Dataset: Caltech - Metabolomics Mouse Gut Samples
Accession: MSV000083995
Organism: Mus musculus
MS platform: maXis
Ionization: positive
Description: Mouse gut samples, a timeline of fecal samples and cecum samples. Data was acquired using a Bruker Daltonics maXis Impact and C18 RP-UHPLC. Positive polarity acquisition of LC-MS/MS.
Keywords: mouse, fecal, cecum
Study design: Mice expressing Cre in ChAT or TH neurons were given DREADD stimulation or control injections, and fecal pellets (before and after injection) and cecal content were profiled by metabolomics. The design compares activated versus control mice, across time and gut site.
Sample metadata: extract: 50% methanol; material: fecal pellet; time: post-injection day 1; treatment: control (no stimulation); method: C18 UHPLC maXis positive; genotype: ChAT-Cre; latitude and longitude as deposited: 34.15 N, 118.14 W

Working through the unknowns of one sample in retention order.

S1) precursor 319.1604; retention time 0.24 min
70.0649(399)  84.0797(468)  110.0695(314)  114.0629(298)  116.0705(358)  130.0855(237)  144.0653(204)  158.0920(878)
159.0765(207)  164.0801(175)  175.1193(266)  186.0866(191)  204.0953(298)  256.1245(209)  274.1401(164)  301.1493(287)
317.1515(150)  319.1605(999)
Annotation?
Candidate ion formulas, none certain: C12H23N4O6+, score 0.68. If right, neutral C12H22N4O6, [M+H]+. Assuming C12H23N4O6+: main product ions: 301.1493 C12H21N4O5+, 274.1401 C11H20N3O5+, 186.0866 C7H12N3O3+, 159.0765 C6H11N2O3+, 158.0920 C6H12N3O2+, 144.0653 C6H10NO3+, 130.0855 C6H12NO2+, 116.0705 C5H10NO2+, 84.0797 C5H10N+, 70.0649 C4H8N+. Losses from the precursor: H2O to 301.1493.

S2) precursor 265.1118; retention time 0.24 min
70.0651(128)(C4H8N+)  81.0438(130)(C4H5N2+)  84.0797(407)(C5H10N+)  95.0581(180)  98.9755(360)  110.0706(201)(C5H8N3+)  116.0708(125)  122.0699(999)(C6H8N3+)
129.1031(112)  136.0389(114)  144.0469(496)(C6H10NOS+)  144.9799(145)  150.0531(161)(C6H6N4O+•)  150.0906(118)(C9H12NO+)  152.0569(226)  168.0630(156)
179.0431(224)  197.0526(342)
What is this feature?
Ion formula probably C12H17N4OS+.

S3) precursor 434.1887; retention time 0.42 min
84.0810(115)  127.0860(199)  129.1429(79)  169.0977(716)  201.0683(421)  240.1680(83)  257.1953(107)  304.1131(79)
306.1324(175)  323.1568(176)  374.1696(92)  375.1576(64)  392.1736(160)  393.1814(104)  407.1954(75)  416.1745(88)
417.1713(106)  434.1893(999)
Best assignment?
Ion formula probably C17H32N5O4S2+. This scan alone may not settle the call.

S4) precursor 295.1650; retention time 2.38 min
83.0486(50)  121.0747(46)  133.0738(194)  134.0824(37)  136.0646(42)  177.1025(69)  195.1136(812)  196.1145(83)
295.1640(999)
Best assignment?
Ion formula C15H23N2O4+; adduct and structure open. This scan alone may not settle the call.

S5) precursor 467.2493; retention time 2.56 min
84.0790(63)  129.1012(32)(C6H13N2O+)  191.1177(94)(C11H15N2O+)  193.1326(43)(C11H17N2O+)  201.1251(38)(C12H15N3+•)  296.1567(53)  318.2166(154)(C18H28N3O2+)  336.2277(59)(C18H30N3O3+)
362.2070(292)(C19H28N3O4+)  363.2096(85)  379.2697(70)(C20H35N4O3+)  380.2152(35)(C19H30N3O5+)  381.2405(43)  421.2430(44)(C21H33N4O5+)  423.2602(102)(C21H35N4O5+)  425.2400(133)
449.2379(32)(C22H33N4O6+)  467.2490(999)(precursor)
Best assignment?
Ion formula probably C22H35N4O7+.
Chance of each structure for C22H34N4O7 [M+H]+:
  CC(=O)NC(CCCCN=c1ccn(CCCCC(NC(C)=O)C(=O)O)c(C)c1O)C(=O)O, p=23%
  other, p=77%

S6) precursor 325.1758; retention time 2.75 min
101.0592(22)(C5H9O2+)  124.0629(15)  125.0707(40)(C6H9N2O+)  126.0543(60)(C6H8NO2+)  138.0788(9)  163.0869(17)(C9H11N2O+)  189.0990(14)  207.1128(177)(C11H15N2O2+)
208.1166(29)  224.1152(9)  225.1230(249)(C11H17N2O3+)  226.1261(24)  307.1658(72)  308.1676(10)  325.1758(999)(precursor)
Identity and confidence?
Likely formula C16H24N2O5 ([M+H]+, ion C16H25N2O5+). This scan alone may not settle the call.
Chance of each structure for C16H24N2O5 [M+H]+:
  Z-DAP(BOC)-OL, CC(C)(C)OC(=O)NCC(CO)NC(=O)OCc1ccccc1, p=9%
  CC(C)(C)OC(=O)NC(CO)CNC(=O)OCc1ccccc1, p=6%
  other, p=85%

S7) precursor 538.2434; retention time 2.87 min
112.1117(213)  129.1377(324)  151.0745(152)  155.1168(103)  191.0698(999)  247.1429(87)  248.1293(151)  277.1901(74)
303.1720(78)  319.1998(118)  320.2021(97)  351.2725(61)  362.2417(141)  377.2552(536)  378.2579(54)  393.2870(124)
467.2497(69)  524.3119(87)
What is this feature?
By mass alone: 129.1377 C7H17N2+, 112.1117 C7H14N+.

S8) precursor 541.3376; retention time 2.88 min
112.1100(153)  129.1384(152)(C7H17N2+)  151.0742(79)(C9H11O2+)  155.1179(54)(C8H15N2O+)  191.0700(770)(C11H11O3+)  192.0734(120)  247.1426(58)(C14H19N2O2+)  248.1295(161)(C17H16N2+•)
277.1915(60)  303.1704(59)(C17H23N2O3+)  319.2014(103)(C18H27N2O3+)  351.2725(39)(C19H35N4O2+)  360.2296(88)  362.2451(107)  377.2551(269)  378.2575(52)
524.3104(58)(C30H42N3O5+)  541.3382(999)(precursor)
What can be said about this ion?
Likely formula C30H44N4O5 ([M+H]+, ion C30H45N4O5+).

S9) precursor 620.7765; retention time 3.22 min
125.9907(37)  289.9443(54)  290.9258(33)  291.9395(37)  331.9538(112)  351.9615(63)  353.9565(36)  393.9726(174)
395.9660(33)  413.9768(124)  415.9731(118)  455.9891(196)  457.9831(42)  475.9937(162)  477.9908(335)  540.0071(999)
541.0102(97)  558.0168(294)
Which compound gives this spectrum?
Reads as inorganic or metal-containing ion. This scan alone may not settle the call.

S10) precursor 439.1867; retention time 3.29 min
84.0800(99)(C5H10N+)  201.0547(980)(C12H9O3+)  202.0571(104)  244.0594(53)(C13H10NO4+)  256.0608(999)(C14H10NO4+)  257.0656(58)  291.0668(194)  296.1051(98)(C21H14NO+)
297.1057(65)(C13H17N2O6+)  298.1083(305)  299.1120(52)  315.1369(77)(C22H19O2+)  323.0910(619)(C19H15O5+)  324.0947(185)  394.1887(48)  422.1562(310)(C24H24NO6+)
423.1669(152)(C24H25NO6+•)  439.1853(388)(precursor)
Best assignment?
Likely formula C24H26N2O6 ([M+H]+, ion C24H27N2O6+).

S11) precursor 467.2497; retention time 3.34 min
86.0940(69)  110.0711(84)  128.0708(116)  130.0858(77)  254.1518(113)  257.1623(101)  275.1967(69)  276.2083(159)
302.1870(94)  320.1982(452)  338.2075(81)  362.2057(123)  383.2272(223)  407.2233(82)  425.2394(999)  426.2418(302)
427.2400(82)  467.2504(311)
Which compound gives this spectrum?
By mass alone: 130.0858 C6H12NO2+, 128.0708 C6H10NO2+.

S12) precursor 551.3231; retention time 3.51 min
86.0966(27)(C5H12N+)  116.0685(35)  120.0810(52)(C8H10N+)  129.1056(28)  146.0832(107)(C9H10N2+•)  191.0719(105)(C14H9N+•)  248.1261(29)  259.1652(66)(C12H23N2O4+)
263.1385(38)(C14H19N2O3+)  287.1588(36)(C13H23N2O5+)  300.1530(25)(C13H22N3O5+)  303.1671(26)  361.2615(49)(C25H33N2+)  387.2401(44)(C26H31N2O+)  405.2283(25)  462.2411(34)
518.2190(25)  551.3240(999)(precursor)
What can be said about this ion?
Likely formula C31H42N4O5 ([M+H]+, ion C31H43N4O5+).
Chance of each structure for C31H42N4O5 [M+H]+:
  COc1ccc(C=CC(=O)N2CCCCN(C=O)CCCNC(c3ccccc3)CC(=O)NCCC2)cc1OC (in silico), p=17%
  other, p=83%

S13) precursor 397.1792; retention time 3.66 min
148.0759(134)(C9H10NO+)  176.1071(136)(C11H14NO+)  188.1075(40)  192.1378(198)(C12H18NO+)  216.1385(198)(C14H18NO+)  234.1486(999)(C14H20NO2+)  235.1509(115)
Annotation?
Ion formula probably C19H29N2O5S+.

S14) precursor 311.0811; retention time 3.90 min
92.0484(171)(C6H6N+)  108.0436(373)(C6H6NO+)  127.0495(31)  141.0526(38)  154.0602(99)(C6H8N3O2+)  155.0676(67)  156.0108(408)(C6H6NO2S+)  156.0761(999)(C6H10N3O2+)
157.0134(33)  157.0792(65)  173.0577(81)  218.0228(90)(C6H8N3O4S+)  230.0800(48)  245.1035(118)(C12H13N4O2+)  311.0807(194)(precursor)
Which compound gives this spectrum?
[M+H]+ of C12H14N4O4S, probably Sulfadimethoxine, COc1cc(NS(=O)(=O)c2ccc(N)cc2)nc(OC)n1. Likely class: Benzene and substituted derivatives.
Chance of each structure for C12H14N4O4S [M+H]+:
  Sulfadimethoxine, COc1cc(NS(=O)(=O)c2ccc(N)cc2)nc(OC)n1, p=79%
  sulphamoprine, COc1cc(OC)nc(NS(=O)(=O)c2ccc(N)cc2)n1, p=9%
  Sulfadoxine, COc1ncnc(NS(=O)(=O)c2ccc(N)cc2)c1OC, p=5%
  other, p=7%

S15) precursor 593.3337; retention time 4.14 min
343.1655(999)(C19H23N2O4+)  344.1723(759)(C19H24N2O4+•)  345.1758(150)  466.2345(54)(C31H32NO3+)  467.2407(50)(C28H35O6+)  468.2497(129)  469.2561(106)(C28H37O6+)  470.2599(31)
591.3162(182)  593.3334(213)(precursor)
Annotation?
Likely formula C33H44N4O6 ([M+H]+, ion C33H45N4O6+). Likely class: Tetrapyrroles and derivatives.
Chance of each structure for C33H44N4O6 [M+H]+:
  CCC1=C(C)C(=O)NC1CC1=NC(=Cc2[nH]c(CC3NC(=O)C(CC)C3C)c(C)c2CCC(=O)O)C(CCC(=O)O)=C1C (in silico), p=12%
  CCC=C(C)C(Cc1[nH]c(C=C2N=C(CC3NC(=O)C(C)=C3CC)C(C)=C2CCC(=O)O)c(CCC(=O)O)c1C)NC=O, p=4%
  other, p=84%
